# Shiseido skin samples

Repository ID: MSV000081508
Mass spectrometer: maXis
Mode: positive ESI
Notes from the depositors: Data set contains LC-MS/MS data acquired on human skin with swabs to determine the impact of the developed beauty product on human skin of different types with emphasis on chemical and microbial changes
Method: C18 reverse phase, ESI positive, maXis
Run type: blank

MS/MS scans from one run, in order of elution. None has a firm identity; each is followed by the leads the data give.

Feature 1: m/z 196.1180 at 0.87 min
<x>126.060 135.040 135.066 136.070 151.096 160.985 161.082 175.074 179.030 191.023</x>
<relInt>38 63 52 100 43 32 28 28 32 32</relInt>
Losses from the precursor: H2O + NH3 to 161.082, CH3NO to 151.096. No formula scored well. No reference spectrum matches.

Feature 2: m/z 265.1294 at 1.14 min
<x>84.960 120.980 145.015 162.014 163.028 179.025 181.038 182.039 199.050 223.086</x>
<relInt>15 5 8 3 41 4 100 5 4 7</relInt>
Likely metal adduct ion. Confidence 0.66.

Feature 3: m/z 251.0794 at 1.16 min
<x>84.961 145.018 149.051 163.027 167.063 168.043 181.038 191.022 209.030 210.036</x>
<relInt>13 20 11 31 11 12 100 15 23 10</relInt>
Ranked ion formulas (unconfirmed): C8H16N2O5P+ 0.11. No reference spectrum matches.

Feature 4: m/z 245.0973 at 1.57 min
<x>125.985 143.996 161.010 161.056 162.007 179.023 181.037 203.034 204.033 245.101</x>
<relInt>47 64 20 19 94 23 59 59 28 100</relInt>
Probably not a sample metabolite as such: calcium adduct ion, CaC9H21N2OS+. Confidence 0.65.

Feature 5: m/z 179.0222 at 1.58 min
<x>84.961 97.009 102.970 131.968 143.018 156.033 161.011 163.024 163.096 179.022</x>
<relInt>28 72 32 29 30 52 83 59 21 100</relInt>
Likely metal adduct ion. This scan alone may not settle the call. Confidence 0.85.

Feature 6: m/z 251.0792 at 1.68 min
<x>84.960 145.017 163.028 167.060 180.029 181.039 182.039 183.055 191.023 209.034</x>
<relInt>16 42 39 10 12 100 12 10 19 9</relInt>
Ranked ion formulas (unconfirmed): C8H16N2O5P+ 0.12. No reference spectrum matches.

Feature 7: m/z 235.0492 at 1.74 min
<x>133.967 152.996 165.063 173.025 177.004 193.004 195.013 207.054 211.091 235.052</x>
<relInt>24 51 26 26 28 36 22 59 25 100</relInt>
Losses from the precursor: CO to 207.054, C3H6 to 193.004. Ranked ion formulas (unconfirmed): C6H11N4O4S+ 0.16. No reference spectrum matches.

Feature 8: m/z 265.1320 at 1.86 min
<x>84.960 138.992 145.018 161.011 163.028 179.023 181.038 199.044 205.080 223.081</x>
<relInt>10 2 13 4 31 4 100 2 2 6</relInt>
Likely metal adduct ion. Confidence 0.66.

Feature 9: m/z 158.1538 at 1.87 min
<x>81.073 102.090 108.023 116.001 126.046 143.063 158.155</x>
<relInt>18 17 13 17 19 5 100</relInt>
Losses from the precursor: C4H8 to 102.090. Tentative composition C9H20NO+.

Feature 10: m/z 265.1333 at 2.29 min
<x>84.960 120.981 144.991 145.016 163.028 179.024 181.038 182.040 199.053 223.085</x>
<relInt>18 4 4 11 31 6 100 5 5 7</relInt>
Likely metal adduct ion. Confidence 0.66.

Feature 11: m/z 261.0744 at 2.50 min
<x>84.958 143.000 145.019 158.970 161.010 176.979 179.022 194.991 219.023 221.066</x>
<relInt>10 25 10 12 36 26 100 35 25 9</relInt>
Likely metal adduct ion. Confidence 0.70.

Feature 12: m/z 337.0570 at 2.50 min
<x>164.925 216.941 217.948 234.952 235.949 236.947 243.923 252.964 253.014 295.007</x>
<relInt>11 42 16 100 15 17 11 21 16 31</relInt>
Likely inorganic or metal-containing ion. This scan alone may not settle the call. Confidence 0.78.

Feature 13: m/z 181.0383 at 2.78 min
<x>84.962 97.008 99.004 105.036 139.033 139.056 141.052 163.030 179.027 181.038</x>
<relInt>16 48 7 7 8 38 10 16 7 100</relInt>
Probably not a sample metabolite as such: calcium adduct ion, CaC5H12NO2Na+. This scan alone may not settle the call. Confidence 0.77.

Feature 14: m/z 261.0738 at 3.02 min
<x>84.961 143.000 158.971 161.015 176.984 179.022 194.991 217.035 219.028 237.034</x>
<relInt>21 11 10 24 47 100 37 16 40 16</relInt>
Likely metal adduct ion. Confidence 0.70.

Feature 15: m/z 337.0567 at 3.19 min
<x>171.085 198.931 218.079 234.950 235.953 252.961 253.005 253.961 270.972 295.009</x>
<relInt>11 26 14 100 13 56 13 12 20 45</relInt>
Likely inorganic or metal-containing ion. This scan alone may not settle the call. Confidence 0.78.
